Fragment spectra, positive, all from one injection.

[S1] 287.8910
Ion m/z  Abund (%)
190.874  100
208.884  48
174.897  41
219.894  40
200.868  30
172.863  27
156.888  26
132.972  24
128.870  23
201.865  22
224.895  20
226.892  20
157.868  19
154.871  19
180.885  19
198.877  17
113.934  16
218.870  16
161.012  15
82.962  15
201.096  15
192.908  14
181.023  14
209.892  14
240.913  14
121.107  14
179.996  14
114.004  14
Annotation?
Likely inorganic or metal-containing ion. A better scan would help confirm this. Confidence 0.74. tR 16.7 min.

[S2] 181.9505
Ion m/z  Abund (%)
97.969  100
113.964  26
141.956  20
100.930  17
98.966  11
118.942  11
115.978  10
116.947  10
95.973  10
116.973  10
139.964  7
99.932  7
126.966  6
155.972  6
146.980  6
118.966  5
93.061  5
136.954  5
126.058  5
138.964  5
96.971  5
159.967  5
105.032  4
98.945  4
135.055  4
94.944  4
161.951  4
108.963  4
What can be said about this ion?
Likely inorganic or metal-containing ion. Confidence 0.80. tR 16.6 min.

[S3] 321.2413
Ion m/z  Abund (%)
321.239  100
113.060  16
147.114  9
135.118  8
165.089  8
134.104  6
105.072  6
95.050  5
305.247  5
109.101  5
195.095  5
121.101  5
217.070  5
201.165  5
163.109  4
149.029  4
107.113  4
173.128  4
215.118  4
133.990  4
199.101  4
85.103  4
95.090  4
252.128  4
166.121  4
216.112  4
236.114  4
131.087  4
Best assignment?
[M+Na]+ of C18H34O3; best candidate, uncertain: 10-Oxooctadecanoic acid, CCCCCCCCC(=O)CCCCCCCCC(=O)O. Another ion of the same compound would help confirm this. Confidence 0.57. tR 10.7 min.
Peak formulas, by exact mass: 321.239 precursor; 201.165 C15H21+ (C3H13NaO3 lost); 165.089 C8H14NaO2+ (C10H20O lost); 163.109 C9H16NaO+ (C9H18O2 lost); 135.118 C10H15+ (C8H19NaO3 lost); 131.087 C10H11+ (C8H23NaO3 lost); 113.060 C6H9O2+; 109.101 C8H13+; 95.050 C6H7O+; 85.103 C6H13+

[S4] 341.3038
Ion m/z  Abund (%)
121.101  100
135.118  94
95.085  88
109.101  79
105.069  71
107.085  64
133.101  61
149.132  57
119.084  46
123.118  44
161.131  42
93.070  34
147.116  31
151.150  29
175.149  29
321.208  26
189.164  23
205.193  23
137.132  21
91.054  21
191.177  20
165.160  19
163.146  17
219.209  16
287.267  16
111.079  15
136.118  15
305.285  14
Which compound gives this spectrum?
Best ion formula, uncertain: C21H41O3+. A better scan would help confirm this. Confidence 0.72. tR 10.6 min.
Peak formulas, by exact mass: 305.285 C21H37O+ (2 H2O lost); 175.149 C13H19+ (C8H22O3 lost); 161.131 C12H17+ (C9H24O3 lost); 151.150 C11H19+ (C10H22O3 lost); 149.132 C11H17+ (C10H24O3 lost); 147.116 C11H15+ (C10H26O3 lost); 137.132 C10H17+; 135.118 C10H15+; 133.101 C10H13+; 123.118 C9H15+; 121.101 C9H13+; 119.084 C9H11+; 109.101 C8H13+; 107.085 C8H11+; 105.069 C8H9+; 95.085 C7H11+; 93.070 C7H9+; 91.054 C7H7+

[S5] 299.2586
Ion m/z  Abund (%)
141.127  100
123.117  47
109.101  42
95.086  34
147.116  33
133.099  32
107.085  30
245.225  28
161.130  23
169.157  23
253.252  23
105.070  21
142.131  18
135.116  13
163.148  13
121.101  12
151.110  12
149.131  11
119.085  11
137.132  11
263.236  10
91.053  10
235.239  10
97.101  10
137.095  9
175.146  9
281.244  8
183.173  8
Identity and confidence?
[M+H]+ of C18H34O3; best candidate, uncertain: 10-Oxooctadecanoic acid, CCCCCCCCC(=O)CCCCCCCCC(=O)O. A better scan would help confirm this. Confidence 0.57. tR 10.7 min.
Peak formulas, by exact mass: 263.236 C18H31O+ (2 H2O lost); 253.252 C17H33O+ (CH2O2 lost); 245.225 C18H29+ (3 H2O lost); 183.173 C12H23O+ (C6H12O2 lost); 163.148 C12H19+ (C6H16O3 lost); 151.110 C10H15O+ (C8H20O2 lost); 147.116 C11H15+ (C7H20O3 lost); 141.127 C9H17O+ (C9H18O2 lost); 137.132 C10H17+ (C8H18O3 lost); 137.095 C9H13O+ (C9H22O2 lost); 135.116 C10H15+ (C8H20O3 lost); 123.117 C9H15+ (C9H20O3 lost); 121.101 C9H13+ (C9H22O3 lost); 119.085 C9H11+ (C9H24O3 lost); 109.101 C8H13+ (C10H22O3 lost); 107.085 C8H11+ (C10H24O3 lost); 105.070 C8H9+ (C10H26O3 lost); 97.101 C7H13+; 95.086 C7H11+; 91.053 C7H7+
Structure candidates for C18H34O3 [M+H]+, most likely first: 0.57 10-Oxooctadecanoic acid, CCCCCCCCC(=O)CCCCCCCCC(=O)O; 0.03 FA 18:1+1O, CCCCCCCCC1OC1CCCCCCCC(=O)O; 0.40 not listed

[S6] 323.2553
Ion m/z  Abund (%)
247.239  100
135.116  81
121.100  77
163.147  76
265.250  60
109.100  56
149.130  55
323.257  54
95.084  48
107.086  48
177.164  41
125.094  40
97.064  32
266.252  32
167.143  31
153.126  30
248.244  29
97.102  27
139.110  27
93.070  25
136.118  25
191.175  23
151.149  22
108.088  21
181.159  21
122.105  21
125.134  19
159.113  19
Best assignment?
Best ion formula, uncertain: C18H36NaO3+. Confidence 0.75. tR 10.3 min.
Peak formulas, by exact mass: 323.257 precursor; 181.159 C12H21O+ (C6H15NaO2 lost); 177.164 C13H21+ (C5H15NaO3 lost); 167.143 C11H19O+ (C7H17NaO2 lost); 151.149 C11H19+ (C7H17NaO3 lost); 125.134 C9H17+ (C9H19NaO3 lost); 125.094 C6H14NaO+ (C12H22O2 lost); 107.086 C8H11+; 97.102 C7H13+; 93.070 C7H9+
Structure candidates for C18H36O3 [M+Na]+, most likely first: 0.24 18-hydroxyoctadecanoic acid, O=C(O)CCCCCCCCCCCCCCCCCO; 0.11 10(S)-Hydroxyoctadecanoic acid, CCCCCCCCC(O)CCCCCCCCC(=O)O; 0.04 9-hydroxy-octadecanoate, CCCCCCCCCC(O)CCCCCCCC(=O)O; 0.04 11-Hydroxystearic acid, CCCCCCCC(O)CCCCCCCCCC(=O)O; 0.57 not listed

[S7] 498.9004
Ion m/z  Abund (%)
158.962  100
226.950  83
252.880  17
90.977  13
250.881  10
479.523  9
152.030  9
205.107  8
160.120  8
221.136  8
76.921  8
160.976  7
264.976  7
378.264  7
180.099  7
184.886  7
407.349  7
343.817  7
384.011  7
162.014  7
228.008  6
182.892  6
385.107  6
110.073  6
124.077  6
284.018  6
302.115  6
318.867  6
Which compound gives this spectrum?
Likely inorganic or metal-containing ion. A better scan would help confirm this. Confidence 0.78. tR 16.2 min.

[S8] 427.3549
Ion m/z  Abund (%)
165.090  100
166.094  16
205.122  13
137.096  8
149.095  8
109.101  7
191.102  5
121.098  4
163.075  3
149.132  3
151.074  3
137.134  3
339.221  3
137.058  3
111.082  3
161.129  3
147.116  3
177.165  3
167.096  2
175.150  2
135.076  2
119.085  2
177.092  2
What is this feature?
Likely formula C29H46O2 ([M+H]+, ion C29H47O2+). Confidence 0.72. tR 10.5 min.
Peak formulas, by exact mass: 205.122 C13H17O2+; 165.090 C10H13O2+; 149.095 C10H13O+; 137.096 C9H13O+; 109.101 C8H13+
Structure candidates for C29H46O2 [M+H]+, most likely first: 0.30 CC(C)=CCCC(C)=CCCC(C)CCCC1(C)CCc2c(C)c(O)c(C)c(C)c2O1; 0.08 CC(C)=CCCC(C)=CCCC(C)=CCCC(C)CCc1c(C)c(O)c(C)c(C)c1O; 0.62 not listed

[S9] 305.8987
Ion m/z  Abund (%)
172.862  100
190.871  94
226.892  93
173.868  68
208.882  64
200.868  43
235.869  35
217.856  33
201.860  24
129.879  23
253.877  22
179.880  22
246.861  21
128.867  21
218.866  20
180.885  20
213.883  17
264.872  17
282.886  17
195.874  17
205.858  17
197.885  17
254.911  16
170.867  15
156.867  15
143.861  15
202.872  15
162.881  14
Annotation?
Likely inorganic or metal-containing ion. Confidence 0.80. tR 16.8 min.

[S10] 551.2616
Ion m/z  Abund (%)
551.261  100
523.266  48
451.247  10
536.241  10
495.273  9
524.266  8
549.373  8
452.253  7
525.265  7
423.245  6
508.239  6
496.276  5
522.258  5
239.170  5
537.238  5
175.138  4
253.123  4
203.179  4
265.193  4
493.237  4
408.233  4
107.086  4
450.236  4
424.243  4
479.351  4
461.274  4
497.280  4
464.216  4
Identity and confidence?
Best ion formula, uncertain: C30H40NaO8+. Confidence 0.53. tR 10.9 min.
Peak formulas, by exact mass: 551.261 precursor; 523.266 C29H40NaO7+ (CO lost); 107.086 C8H11+

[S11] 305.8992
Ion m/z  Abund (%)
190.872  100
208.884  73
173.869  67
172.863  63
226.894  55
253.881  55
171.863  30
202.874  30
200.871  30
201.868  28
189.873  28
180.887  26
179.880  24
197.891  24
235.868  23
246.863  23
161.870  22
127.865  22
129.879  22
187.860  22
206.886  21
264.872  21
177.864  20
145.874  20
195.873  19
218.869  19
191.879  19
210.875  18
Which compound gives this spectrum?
Likely inorganic or metal-containing ion. Confidence 0.80. tR 16.9 min.

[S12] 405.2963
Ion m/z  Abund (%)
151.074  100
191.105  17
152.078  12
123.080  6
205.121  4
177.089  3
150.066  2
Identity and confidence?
Likely 11'-Carboxy-gamma-chromanol, Cc1c(O)cc2c(c1C)OC(C)(CCCC(C)CCCC(C)CCC(=O)O)CC2 or a close isomer (C25H40O4, [M+H]+). Confidence 0.71. tR 11.1 min.
Peak formulas, by exact mass: 191.105 C12H15O2+; 151.074 C9H11O2+; 123.080 C8H11O+
Structure candidates for C25H40O4 [M+H]+, most likely first: 0.71 11'-Carboxy-gamma-chromanol, Cc1c(O)cc2c(c1C)OC(C)(CCCC(C)CCCC(C)CCC(=O)O)CC2; 0.29 not listed

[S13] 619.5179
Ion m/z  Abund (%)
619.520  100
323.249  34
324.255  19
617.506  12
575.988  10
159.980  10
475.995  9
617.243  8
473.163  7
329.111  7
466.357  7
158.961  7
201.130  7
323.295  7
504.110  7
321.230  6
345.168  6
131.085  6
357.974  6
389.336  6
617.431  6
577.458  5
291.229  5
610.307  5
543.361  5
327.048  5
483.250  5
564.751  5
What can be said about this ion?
Best ion formula, uncertain: C37H70NaO5+. What was isolated is the M+2 isotope of that ion. tR 15.9 min.

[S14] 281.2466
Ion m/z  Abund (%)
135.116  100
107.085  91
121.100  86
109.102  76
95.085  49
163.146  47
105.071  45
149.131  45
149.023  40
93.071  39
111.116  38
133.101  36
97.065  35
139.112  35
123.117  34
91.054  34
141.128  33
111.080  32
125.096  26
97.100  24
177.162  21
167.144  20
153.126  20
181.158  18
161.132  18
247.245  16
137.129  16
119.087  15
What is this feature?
Best ion formula, uncertain: C18H33O2+. A better scan would help confirm this. Confidence 0.80. tR 10.7 min.
Peak formulas, by exact mass: 181.158 C12H21O+ (C6H12O lost); 167.144 C11H19O+ (C7H14O lost); 153.126 C10H17O+ (C8H16O lost); 149.131 C11H17+ (C7H16O2 lost); 141.128 C9H17O+ (C9H16O lost); 139.112 C9H15O+ (C9H18O lost); 135.116 C10H15+ (C8H18O2 lost); 133.101 C10H13+ (C8H20O2 lost); 125.096 C8H13O+ (C10H20O lost); 123.117 C9H15+ (C9H18O2 lost); 121.100 C9H13+ (C9H20O2 lost); 119.087 C9H11+ (C9H22O2 lost); 111.116 C8H15+ (C10H18O2 lost); 111.080 C7H11O+ (C11H22O lost); 109.102 C8H13+ (C10H20O2 lost); 107.085 C8H11+ (C10H22O2 lost); 105.071 C8H9+ (C10H24O2 lost); 97.100 C7H13+ (C11H20O2 lost); 97.065 C6H9O+ (C12H24O lost); 95.085 C7H11+ (C11H22O2 lost); 93.071 C7H9+ (C11H24O2 lost); 91.054 C7H7+ (C11H26O2 lost)

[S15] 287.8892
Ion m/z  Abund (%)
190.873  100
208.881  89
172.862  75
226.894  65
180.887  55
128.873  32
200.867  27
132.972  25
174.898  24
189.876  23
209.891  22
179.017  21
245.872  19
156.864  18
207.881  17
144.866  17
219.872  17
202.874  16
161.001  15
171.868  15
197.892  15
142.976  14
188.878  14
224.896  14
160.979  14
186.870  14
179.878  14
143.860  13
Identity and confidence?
Likely inorganic or metal-containing ion. A better scan would help confirm this. Confidence 0.72. tR 16.9 min.

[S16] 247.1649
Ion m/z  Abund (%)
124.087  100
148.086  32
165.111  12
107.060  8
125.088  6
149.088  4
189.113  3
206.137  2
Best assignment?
Best ion formula, uncertain: C12H19N6+. Confidence 0.74. tR 16.2 min.
Peak formulas, by exact mass: 148.086 C8H10N3+ (C4H9N3 lost); 124.087 C6H10N3+ (C6H9N3 lost); 107.060 C6H7N2+ (C6H12N4 lost)

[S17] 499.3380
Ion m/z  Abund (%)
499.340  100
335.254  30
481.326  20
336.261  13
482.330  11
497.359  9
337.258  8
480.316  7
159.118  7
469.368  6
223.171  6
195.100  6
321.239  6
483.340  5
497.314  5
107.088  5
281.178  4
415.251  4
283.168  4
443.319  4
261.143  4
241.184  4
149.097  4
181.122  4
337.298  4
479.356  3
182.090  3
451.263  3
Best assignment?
Likely formula C29H48O5 ([M+Na]+, ion C29H48NaO5+). A better scan would help confirm this. Confidence 0.86. tR 10.4 min.
Peak formulas, by exact mass: 499.340 precursor; 481.326 C29H46NaO4+ (H2O lost); 415.251 C23H36NaO5+ (C6H12 lost); 335.254 C19H36NaO3+ (C10H12O2 lost); 321.239 C18H34NaO3+ (C11H14O2 lost); 283.168 C17H24NaO2+; 281.178 C16H25O4+; 223.171 C14H23O2+; 159.118 C12H15+; 149.097 C10H13O+
Structure candidates for C29H48O5 [M+Na]+, most likely first: 0.17 CC1=C(C)C(=O)C(CCC(C)(O)CCCC(C)CCCC(C)CCCC(C)C(=O)O)=C(C)C1=O; 0.12 Cc1c(C)c2c(c(C)c1O)CCC(C)(CCCC(C)CCCC(C)(O)CCCC(C)C(=O)O)O2 (in silico); 0.71 not listed

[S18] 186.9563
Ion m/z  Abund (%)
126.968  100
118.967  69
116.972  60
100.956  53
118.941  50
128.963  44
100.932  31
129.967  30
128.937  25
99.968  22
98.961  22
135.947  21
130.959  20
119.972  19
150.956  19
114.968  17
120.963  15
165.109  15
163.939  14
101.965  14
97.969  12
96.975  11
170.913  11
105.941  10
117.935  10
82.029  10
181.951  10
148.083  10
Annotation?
Likely inorganic or metal-containing ion. Confidence 0.80. tR 16.5 min.

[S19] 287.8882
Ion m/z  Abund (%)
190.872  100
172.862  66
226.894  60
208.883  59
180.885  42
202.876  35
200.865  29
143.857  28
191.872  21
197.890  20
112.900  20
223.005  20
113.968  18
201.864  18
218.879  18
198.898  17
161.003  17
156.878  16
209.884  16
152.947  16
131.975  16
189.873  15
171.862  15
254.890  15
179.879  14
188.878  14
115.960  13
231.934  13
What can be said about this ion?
Likely inorganic or metal-containing ion. A better scan would help confirm this. Confidence 0.71. tR 16.9 min.

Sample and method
Species: Homo sapiens
MS platform: maXis
Study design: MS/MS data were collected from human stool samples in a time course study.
Method: maXis instrument, MS/MS
Material: stool
Data set: Human Stool Study from Human Stool
Accession: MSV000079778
